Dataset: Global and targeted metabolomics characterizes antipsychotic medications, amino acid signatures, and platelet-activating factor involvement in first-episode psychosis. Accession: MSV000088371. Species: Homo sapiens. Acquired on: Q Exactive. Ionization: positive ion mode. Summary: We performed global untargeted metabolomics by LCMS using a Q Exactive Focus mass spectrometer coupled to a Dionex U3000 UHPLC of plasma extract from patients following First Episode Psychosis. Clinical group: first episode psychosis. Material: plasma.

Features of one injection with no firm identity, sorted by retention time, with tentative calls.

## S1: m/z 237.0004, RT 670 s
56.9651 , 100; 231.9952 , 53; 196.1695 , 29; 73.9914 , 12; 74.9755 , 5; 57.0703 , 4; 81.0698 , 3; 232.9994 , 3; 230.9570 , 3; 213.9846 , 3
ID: Likely calcium adduct ion: CaC8H9N2O2S+.

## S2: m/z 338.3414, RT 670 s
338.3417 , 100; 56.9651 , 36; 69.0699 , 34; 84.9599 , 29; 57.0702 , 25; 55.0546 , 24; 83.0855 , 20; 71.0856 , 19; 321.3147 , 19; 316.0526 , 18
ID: Composition C22H44NO+; not identified further.
Fragment ions: m/z 55.0546 C4H7+ | m/z 57.0702 C4H9+ | m/z 69.0699 C5H9+ | m/z 71.0856 C5H11+ | m/z 83.0855 C6H11+ | m/z 321.3147 C22H41O+ (loss of NH3) | m/z 338.3417 C22H44NO+ precursor

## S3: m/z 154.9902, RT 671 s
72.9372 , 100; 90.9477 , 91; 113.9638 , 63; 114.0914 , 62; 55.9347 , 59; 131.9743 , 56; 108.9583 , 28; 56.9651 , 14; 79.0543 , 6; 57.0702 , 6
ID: Likely inorganic or metal-containing ion.

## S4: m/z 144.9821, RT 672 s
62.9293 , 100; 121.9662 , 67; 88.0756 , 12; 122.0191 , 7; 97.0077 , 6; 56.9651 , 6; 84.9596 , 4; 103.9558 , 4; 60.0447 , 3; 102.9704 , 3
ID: Likely inorganic or metal-containing ion.

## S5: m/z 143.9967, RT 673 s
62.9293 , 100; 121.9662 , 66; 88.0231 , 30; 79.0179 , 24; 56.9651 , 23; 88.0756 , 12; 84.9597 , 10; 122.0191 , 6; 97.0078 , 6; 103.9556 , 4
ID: Likely inorganic or metal-containing ion.

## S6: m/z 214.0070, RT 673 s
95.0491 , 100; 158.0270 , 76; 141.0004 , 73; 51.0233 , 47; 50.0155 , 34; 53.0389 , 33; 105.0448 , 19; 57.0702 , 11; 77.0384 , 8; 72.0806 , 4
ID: Unassigned.

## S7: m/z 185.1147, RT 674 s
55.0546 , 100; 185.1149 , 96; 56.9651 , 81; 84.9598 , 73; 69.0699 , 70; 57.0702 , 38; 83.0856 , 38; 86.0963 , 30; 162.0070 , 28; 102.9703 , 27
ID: Low-mass fragments fit 57.0702 C4H9+.

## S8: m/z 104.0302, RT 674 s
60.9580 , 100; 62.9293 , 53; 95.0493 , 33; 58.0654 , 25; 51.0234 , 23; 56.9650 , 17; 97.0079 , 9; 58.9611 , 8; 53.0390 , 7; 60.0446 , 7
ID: Not annotated.

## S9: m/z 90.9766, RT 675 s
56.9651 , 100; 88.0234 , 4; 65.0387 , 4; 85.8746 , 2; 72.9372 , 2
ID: Likely inorganic or metal-containing ion. This scan alone may not settle the call.

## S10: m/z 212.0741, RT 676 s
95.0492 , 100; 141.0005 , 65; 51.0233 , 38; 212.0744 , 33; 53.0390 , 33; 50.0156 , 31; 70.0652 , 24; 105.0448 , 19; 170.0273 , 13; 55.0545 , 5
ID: Tentative composition C10H14NO2S+.
Fragment ions: m/z 50.0156 C4H2+• | m/z 51.0233 C4H3+ | m/z 53.0390 C4H5+ | m/z 55.0545 C4H7+ | m/z 70.0652 C4H8N+ | m/z 95.0492 C6H7O+ | m/z 141.0005 C6H5O2S+ (loss of C4H9N) | m/z 170.0273 C7H8NO2S+ (loss of C3H6) | m/z 212.0744 C10H14NO2S+ precursor
Candidates for C10H13NO2S [M+H]+, with the chance of each: 44% 1-(benzenesulfonyl)pyrrolidine, O=S(=O)(c1ccccc1)N1CCCC1 | 56% none of these

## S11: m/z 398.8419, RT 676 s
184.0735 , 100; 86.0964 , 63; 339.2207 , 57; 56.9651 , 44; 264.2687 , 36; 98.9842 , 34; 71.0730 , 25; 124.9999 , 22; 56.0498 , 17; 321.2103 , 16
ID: Low-mass fragments fit 86.0964 C5H12N+, 56.0498 C3H6N+.

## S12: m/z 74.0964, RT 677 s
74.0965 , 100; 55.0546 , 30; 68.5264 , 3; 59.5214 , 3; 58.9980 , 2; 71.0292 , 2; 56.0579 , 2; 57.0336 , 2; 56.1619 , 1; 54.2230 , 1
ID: Tentative composition C4H12N+.

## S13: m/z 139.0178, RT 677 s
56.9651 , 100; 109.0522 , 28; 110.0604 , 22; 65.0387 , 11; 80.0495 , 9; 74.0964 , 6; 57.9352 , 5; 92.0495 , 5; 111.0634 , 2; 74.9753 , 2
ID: Low-mass fragments fit 92.0495 C6H6N+, 65.0387 C5H5+.

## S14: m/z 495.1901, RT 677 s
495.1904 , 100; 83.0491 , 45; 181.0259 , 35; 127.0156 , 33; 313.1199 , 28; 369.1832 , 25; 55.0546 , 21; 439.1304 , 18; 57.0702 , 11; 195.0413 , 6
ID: Likely metal adduct ion.

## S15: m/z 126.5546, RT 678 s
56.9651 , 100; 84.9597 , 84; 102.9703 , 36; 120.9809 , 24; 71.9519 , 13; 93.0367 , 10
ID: Likely inorganic or metal-containing ion.

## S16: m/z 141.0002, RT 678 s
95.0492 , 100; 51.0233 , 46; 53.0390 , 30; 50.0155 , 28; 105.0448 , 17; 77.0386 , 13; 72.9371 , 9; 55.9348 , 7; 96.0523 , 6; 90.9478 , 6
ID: Composition C6H5O2S+; not identified further. Some main peaks are unassigned, so the spectrum may be mixed.

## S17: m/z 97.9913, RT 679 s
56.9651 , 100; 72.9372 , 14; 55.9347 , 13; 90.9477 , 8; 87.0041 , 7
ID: Likely inorganic or metal-containing ion.

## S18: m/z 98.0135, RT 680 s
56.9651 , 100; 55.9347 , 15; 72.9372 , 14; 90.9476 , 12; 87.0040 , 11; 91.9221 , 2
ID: Likely inorganic or metal-containing ion.

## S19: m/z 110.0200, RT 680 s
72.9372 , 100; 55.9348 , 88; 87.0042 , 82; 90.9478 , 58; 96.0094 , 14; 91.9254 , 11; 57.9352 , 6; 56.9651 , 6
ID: Likely inorganic or metal-containing ion.

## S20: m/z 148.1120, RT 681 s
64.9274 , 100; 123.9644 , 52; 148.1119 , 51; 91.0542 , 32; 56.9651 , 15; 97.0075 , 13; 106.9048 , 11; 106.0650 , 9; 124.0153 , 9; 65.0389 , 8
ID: Low-mass fragments fit 106.0650 C7H8N+, 91.0542 C7H7+, 65.0389 C5H5+. Often a marker: 91.0542 (benzyl or tropylium); isomers are possible.

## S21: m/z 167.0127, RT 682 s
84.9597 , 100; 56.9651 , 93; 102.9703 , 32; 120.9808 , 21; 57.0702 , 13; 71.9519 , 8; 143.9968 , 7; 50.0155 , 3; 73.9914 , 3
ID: Likely inorganic or metal-containing ion.

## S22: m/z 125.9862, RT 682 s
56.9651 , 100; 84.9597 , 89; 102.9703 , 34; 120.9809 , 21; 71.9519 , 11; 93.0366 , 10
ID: Likely inorganic or metal-containing ion.

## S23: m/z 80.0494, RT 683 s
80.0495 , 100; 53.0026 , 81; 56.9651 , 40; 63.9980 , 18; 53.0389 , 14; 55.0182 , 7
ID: Mass differences fit HCN to 53.0389. Low-mass fragments fit 53.0389 C4H5+.

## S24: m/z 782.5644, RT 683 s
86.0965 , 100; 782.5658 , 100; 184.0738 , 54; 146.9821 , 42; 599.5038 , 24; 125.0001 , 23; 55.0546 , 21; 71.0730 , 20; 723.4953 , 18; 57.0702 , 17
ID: Tentative composition C42H82NNaO8P+. Class: Glycerophospholipids.
Fragment ions: m/z 55.0546 C4H7+ | m/z 57.0702 C4H9+ | m/z 86.0965 C5H12N+ | m/z 146.9821 C2H5NaO4P+ | m/z 723.4953 C39H73NaO8P+ (loss of C3H9N) | m/z 782.5658 C42H82NNaO8P+ precursor

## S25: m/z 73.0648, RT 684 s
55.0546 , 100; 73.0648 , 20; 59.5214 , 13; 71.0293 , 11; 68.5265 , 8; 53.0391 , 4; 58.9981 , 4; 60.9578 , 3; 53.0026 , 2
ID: Ion C4H9O+, likely [M+H]+ of C4H8O; structure open.
Fragment ions: m/z 55.0546 C4H7+ (loss of H2O) | m/z 73.0648 C4H9O+ precursor
Candidates for C4H8O [M+H]+, with the chance of each: 34% Tetrahydrofuran, C1CCOC1 | 8% Butanone, CCC(C)=O | 6% 2-methylpropanal, CC(C)C=O | 3% Cyclobutanol, OC1CCC1 | 49% none of these

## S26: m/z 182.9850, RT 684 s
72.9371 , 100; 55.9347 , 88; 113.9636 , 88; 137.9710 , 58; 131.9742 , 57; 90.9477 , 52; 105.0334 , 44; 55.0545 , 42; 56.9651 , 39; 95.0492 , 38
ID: Likely inorganic or metal-containing ion.

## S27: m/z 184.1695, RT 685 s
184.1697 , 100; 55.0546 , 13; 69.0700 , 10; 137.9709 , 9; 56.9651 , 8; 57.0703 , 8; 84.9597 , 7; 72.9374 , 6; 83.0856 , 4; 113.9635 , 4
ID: Ion C11H22NO+, likely [M+H]+ of C11H21NO; structure open.

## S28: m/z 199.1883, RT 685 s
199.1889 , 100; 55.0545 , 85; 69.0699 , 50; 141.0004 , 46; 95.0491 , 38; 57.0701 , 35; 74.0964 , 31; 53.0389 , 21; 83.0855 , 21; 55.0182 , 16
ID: Ion C12H24NO+, likely [M+H]+ of C12H23NO; structure open. What was isolated is the M+1 isotope of that ion.

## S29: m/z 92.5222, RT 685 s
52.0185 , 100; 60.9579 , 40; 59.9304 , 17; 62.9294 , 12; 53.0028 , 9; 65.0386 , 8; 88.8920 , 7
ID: Unassigned.

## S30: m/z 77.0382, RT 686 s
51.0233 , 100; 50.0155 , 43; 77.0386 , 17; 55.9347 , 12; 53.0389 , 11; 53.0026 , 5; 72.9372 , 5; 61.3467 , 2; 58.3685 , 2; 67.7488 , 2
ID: Tentative composition C6H5+.
Fragment ions: m/z 50.0155 C4H2+• | m/z 51.0233 C4H3+ (loss of C2H2) | m/z 77.0386 C6H5+ precursor
Candidates for C6H6O [M+H-H2O]+, with the chance of each: 40% Phenol, Oc1ccccc1 | 60% none of these

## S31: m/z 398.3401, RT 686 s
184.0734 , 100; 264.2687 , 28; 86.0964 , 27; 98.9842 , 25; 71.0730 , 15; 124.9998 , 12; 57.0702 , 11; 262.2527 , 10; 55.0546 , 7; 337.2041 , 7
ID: Low-mass fragments fit 86.0964 C5H12N+, 57.0702 C4H9+, 55.0546 C4H7+.

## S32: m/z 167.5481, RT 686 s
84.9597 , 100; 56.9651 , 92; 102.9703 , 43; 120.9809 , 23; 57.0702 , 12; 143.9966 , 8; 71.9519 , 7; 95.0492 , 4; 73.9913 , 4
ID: Likely inorganic or metal-containing ion.

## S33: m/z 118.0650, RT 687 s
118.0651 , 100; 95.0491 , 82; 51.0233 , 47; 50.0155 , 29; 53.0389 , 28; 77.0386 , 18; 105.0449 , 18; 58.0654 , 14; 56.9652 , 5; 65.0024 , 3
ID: Composition C8H8N+; not identified further.
Fragment ions: m/z 50.0155 C4H2+• | m/z 51.0233 C4H3+ (loss of C4H5N) | m/z 53.0389 C4H5+ (loss of C4H3N) | m/z 77.0386 C6H5+ (loss of C2H3N) | m/z 118.0651 C8H8N+ precursor

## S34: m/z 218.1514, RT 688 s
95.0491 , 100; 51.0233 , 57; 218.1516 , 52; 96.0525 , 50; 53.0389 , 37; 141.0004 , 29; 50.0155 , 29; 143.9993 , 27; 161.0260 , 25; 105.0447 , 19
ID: Low-mass fragments fit 53.0389 C4H5+, 51.0233 C4H3+.
